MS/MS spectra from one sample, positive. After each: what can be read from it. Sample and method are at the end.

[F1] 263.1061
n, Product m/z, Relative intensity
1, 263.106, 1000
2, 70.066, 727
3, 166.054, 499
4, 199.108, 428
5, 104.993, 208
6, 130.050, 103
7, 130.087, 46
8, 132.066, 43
Fragments with one fitting formula: 132.066 C5H10NO3+, 130.087 C6H12NO2+, 130.050 C5H8NO3+, 70.066 C4H8N+. Retention time: 642 s.

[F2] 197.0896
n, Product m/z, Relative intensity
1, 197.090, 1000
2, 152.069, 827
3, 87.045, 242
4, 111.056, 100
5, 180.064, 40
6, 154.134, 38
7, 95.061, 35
Fragments with one fitting formula: 87.045 C4H7O2+. Retention time: 643 s.

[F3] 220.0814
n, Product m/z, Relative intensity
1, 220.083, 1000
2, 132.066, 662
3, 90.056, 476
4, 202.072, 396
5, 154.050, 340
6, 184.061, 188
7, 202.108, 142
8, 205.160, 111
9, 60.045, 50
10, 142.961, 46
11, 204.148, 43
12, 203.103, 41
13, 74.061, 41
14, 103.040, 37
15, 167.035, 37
Fragments with one fitting formula: 132.066 C5H10NO3+, 90.056 C3H8NO2+, 74.061 C3H8NO+, 60.045 C2H6NO+. Retention time: 644 s.

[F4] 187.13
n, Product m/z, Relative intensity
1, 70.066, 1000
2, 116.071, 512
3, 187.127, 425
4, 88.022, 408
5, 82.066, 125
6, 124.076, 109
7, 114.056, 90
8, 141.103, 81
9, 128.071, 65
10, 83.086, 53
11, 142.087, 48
No confident match or formula. Retention time: 645 s.

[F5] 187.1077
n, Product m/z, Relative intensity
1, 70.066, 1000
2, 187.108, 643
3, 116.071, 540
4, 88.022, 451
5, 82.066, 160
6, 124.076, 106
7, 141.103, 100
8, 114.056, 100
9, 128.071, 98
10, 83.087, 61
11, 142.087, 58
Fragments with one fitting formula: 124.076 C7H10NO+, 116.071 C5H10NO2+, 114.056 C5H8NO2+, 83.087 C6H11+, 82.066 C5H8N+, 70.066 C4H8N+. Retention time: 646 s.

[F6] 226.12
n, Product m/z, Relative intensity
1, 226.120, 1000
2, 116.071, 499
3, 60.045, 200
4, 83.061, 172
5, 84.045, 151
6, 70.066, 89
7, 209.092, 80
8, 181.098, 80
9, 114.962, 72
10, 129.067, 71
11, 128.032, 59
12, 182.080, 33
Fragments with one fitting formula: 129.067 C5H9N2O2+, 116.071 C5H10NO2+, 84.045 C4H6NO+, 83.061 C4H7N2+, 70.066 C4H8N+, 60.045 C2H6NO+. Retention time: 646 s.

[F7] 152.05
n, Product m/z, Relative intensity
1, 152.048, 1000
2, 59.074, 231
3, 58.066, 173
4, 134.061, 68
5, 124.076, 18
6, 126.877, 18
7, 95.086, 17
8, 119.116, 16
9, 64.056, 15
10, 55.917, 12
Fragments with one fitting formula: 58.066 C3H8N+. Retention time: 647 s.

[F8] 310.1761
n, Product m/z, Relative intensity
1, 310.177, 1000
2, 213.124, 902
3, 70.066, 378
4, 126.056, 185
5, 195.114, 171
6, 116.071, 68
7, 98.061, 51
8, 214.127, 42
Fragments with one fitting formula: 126.056 C6H8NO2+, 116.071 C5H10NO2+, 98.061 C5H8NO+, 70.066 C4H8N+. Retention time: 648 s.

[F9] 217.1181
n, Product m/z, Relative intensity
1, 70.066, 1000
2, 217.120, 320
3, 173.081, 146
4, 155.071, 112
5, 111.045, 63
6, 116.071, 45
Fragments with one fitting formula: 155.071 C8H11O3+, 111.045 C6H7O2+, 70.066 C4H8N+. Retention time: 649 s.

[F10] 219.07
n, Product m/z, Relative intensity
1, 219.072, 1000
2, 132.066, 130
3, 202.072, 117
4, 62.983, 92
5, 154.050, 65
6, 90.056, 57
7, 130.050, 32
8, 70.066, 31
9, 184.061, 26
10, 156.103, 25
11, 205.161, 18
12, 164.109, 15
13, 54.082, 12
Unassigned. Retention time: 649 s.

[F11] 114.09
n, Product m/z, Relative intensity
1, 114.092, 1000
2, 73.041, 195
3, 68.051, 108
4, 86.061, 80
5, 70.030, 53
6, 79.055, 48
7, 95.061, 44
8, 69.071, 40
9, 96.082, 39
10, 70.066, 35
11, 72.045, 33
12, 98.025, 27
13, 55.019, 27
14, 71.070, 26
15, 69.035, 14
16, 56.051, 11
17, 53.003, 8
Fragments with one fitting formula: 70.066 C4H8N+, 68.051 C4H6N+, 56.051 C3H6N+. Retention time: 653 s.

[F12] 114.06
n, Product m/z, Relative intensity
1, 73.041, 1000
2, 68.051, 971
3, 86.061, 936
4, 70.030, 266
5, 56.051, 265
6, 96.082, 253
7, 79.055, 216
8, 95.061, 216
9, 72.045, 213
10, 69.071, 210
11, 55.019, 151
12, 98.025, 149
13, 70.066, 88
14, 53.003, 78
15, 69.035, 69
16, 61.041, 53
No annotation. Retention time: 657 s.

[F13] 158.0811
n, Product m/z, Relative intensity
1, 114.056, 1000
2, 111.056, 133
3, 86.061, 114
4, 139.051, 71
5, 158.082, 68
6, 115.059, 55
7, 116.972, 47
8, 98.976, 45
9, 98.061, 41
Fragments with one fitting formula: 114.056 C5H8NO2+, 111.056 C5H7N2O+, 86.061 C4H8NO+. Retention time: 658 s.

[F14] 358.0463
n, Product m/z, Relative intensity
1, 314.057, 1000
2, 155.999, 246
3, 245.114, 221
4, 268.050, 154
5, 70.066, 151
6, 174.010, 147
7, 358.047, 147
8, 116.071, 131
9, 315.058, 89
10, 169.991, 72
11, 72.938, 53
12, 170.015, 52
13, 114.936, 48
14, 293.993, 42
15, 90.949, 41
Fragments with one fitting formula: 116.071 C5H10NO2+, 70.066 C4H8N+. Retention time: 659 s.

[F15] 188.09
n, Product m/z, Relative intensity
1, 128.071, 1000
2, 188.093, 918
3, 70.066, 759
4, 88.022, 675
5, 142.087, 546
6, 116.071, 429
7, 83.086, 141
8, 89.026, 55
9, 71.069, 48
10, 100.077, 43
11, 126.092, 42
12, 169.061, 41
Fragments with one fitting formula: 116.071 C5H10NO2+. Retention time: 660 s.

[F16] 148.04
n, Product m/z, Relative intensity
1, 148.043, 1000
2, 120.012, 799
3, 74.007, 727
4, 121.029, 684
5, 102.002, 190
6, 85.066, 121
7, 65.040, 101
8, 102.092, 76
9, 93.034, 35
Fragments with one fitting formula: 85.066 C5H9O+, 65.040 C5H5+. Retention time: 660 s.

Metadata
Acquired on: Q Exactive
Preparation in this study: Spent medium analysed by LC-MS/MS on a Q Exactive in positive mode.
Study design: Heterotrophic bacterial isolates from Avena (oat) rhizosphere were grown in plant exudate medium to study which exudate compounds they take up. Spent medium of each isolate is compared with a control spent medium without bacteria.
Run type: medium control
Method: Q Exactive, positive mode, LC-MS/MS
Treatment: no bacteria (control)
Material: spent medium
Dataset: Avena isolates exudates uptake
Tags: Avena, isolates, exudates, uptake
